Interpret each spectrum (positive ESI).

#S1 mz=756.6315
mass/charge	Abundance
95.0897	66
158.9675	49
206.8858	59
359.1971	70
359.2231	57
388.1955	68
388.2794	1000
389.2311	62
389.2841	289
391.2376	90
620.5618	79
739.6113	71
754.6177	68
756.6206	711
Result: Candidate ion formulas, none certain: C44H86NO8+ 0.62. The first would be C44H85NO8 as [M+H]+. Under C44H86NO8+: peaks explained: 739.6113 C44H83O8+, 620.5618 C39H74NO4+, 389.2311 C23H33O5+, 359.2231 C22H31O4+. RT 611 s.

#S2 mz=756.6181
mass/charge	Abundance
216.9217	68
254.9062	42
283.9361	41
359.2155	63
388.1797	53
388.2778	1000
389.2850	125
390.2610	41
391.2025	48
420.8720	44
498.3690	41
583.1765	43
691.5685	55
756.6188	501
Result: Candidate ion formulas, none certain: C44H87NO6P+ 0.15. RT 612 s.

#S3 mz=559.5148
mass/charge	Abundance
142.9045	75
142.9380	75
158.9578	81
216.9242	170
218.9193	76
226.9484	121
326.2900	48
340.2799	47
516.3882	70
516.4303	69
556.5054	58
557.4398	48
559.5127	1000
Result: Likely inorganic or metal-containing ion. This scan alone may not settle the call. RT 593 s.

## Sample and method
Source given for the study: animalia
Acquired on: maXis
Preparation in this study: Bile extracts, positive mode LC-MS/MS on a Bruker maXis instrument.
Method: positive mode LC-MS/MS, maXis
Material: bile
Study: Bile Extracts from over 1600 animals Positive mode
